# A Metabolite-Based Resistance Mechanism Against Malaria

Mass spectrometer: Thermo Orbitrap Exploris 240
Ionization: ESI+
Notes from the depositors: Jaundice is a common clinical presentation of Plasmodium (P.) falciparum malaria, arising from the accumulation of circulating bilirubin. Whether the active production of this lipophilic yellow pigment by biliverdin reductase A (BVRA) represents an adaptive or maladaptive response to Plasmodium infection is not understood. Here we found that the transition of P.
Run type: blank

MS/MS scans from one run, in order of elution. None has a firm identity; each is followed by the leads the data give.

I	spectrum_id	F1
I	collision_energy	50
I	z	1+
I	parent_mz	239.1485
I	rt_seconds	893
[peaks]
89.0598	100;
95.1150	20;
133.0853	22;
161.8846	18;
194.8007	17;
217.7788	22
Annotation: Tentatively pentaethylene glycol, OCCOCCOCCOCCOCCO (C10H22O6, [M+H]+). Confidence 0.51.
Annotated peaks: 133.0853 C6H13O3+; 89.0598 C4H9O2+
Structure candidates for C10H22O6 [M+H]+, most likely first: pentaethylene glycol, OCCOCCOCCOCCOCCO: 51%; none of these: 49%

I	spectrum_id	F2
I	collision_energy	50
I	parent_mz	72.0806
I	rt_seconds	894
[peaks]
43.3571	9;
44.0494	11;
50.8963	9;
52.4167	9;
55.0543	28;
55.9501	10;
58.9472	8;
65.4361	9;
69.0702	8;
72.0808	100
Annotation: Ion formula C4H10N+; adduct and structure open. A better scan would help confirm this.

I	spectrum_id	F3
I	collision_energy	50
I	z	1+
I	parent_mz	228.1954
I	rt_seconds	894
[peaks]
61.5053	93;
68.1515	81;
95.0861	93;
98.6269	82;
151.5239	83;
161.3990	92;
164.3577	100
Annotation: Ion formula C13H26NO2+; adduct and structure open. A better scan would help confirm this. Much of the strong signal is not assigned to this ion.

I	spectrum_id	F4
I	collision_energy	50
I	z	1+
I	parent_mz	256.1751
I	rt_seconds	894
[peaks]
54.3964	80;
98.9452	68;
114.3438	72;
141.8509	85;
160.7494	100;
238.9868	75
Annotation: Ion formula C10H26NO6+; adduct and structure open. Another ion of the same compound would help confirm this. Much of the strong signal is not assigned to this ion.

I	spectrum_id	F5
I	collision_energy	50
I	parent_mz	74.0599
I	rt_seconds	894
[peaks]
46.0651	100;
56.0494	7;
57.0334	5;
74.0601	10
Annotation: Ion C3H8NO+, likely [M+H]+ of C3H7NO; structure open. Class: Carboxylic acids and derivatives. Confidence 0.99. The spectrum may be mixed.
Annotated peaks: 74.0601 precursor; 57.0334 C3H5O+ (NH3 lost); 56.0494 C3H6N+ (H2O lost); 46.0651 C2H8N+ (CO lost)
Structure candidates for C3H7NO [M+H]+, most likely first: Dimethylformamide, CN(C)C=O: 41%; N-Methylacetamide, CNC(C)=O: 3%; none of these: 56%

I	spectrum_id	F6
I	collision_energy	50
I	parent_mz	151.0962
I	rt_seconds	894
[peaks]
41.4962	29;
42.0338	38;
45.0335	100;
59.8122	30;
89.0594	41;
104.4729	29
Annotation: [M+H]+ of C6H14O4; a weak lead is Triethylene glycol, OCCOCCOCCO or something close to it. Class: Organooxygen compounds. Confidence 0.52.
Annotated peaks: 89.0594 C4H9O2+ (C2H6O2 lost); 45.0335 C2H5O+
Structure candidates for C6H14O4 [M+H]+, most likely first: Triethylene glycol, OCCOCCOCCO: 45%; none of these: 55%

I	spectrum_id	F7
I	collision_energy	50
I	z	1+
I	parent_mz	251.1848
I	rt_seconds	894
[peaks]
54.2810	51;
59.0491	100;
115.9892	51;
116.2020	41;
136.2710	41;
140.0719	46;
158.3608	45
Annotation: Ion formula probably C12H27O5+. Much of the strong signal is not assigned to this ion.

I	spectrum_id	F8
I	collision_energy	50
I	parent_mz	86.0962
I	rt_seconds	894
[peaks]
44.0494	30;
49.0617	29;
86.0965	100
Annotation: Ion C5H12N+, likely [M+H]+ of C5H11N; structure open. A better scan would help confirm this. Confidence 0.78.
Annotated peaks: 86.0965 precursor; 44.0494 C2H6N+ (C3H6 lost)
Structure candidates for C5H11N [M+H]+, most likely first: Piperidine, C1CCNCC1: 33%; none of these: 67%

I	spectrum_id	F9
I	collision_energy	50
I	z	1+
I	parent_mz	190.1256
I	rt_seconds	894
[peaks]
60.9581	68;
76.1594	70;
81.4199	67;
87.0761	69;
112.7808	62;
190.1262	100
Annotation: Ion formula C9H20NOS+; adduct and structure open. A better scan would help confirm this. Much of the strong signal is not assigned to this ion.

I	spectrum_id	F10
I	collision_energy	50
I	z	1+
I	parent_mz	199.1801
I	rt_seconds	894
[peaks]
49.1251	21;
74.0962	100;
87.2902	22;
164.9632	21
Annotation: Ion C11H23N2O+, likely [M+H]+ of C11H22N2O; structure open. A better scan would help confirm this. Confidence 0.81.
Annotated peaks: 74.0962 C4H12N+
Structure candidates for C11H22N2O [M+H]+, most likely first: 3-cyclohexyl-1,1-diethylurea, CCN(CC)C(=O)NC1CCCCC1: 23%; none of these: 77%

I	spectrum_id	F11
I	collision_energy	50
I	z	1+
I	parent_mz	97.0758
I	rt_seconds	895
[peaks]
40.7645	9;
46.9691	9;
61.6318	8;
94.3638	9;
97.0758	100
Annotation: Ion formula C5H9N2+; adduct and structure open. A better scan would help confirm this.

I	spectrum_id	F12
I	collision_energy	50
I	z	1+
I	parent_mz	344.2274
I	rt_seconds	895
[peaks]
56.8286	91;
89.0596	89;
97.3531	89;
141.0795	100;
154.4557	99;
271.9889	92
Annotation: Ion formula probably C14H34NO8+. Much of the strong signal is not assigned to this ion.

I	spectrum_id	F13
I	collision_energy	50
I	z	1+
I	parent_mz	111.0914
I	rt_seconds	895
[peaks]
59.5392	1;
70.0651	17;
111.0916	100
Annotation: Ion formula C6H11N2+; adduct and structure open. A better scan would help confirm this. Confidence 0.97.
Annotated peaks: 111.0916 precursor; 70.0651 C4H8N+ (C2H3N lost)

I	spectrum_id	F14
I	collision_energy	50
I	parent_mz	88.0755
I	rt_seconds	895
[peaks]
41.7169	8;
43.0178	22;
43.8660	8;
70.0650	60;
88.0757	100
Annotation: Ion C4H10NO+, likely [M+H]+ of C4H9NO; structure open. Confidence 0.88.
Annotated peaks: 88.0757 precursor; 70.0650 C4H8N+ (H2O lost); 43.0178 C2H3O+ (C2H7N lost)
Structure candidates for C4H9NO [M+H]+, most likely first: Dimethylacetamide, CC(=O)N(C)C: 24%; 3-aminobutan-2-one, CC(=O)C(C)N: 7%; pyrrolidin-3-ol, OC1CCNC1: 4%; 2-(1-Aziridinyl)ethanol, OCCN1CC1: 3%; none of these: 62%

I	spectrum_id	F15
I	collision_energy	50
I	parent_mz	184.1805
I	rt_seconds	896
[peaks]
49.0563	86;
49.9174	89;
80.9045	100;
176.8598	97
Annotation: Ion formula probably C10H22N3+. A better scan would help confirm this. Much of the strong signal is not assigned to this ion.

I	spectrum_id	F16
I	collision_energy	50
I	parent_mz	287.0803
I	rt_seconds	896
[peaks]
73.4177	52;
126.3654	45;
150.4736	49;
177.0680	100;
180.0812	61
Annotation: Ion formula probably C9H21O6P2+. A better scan would help confirm this.
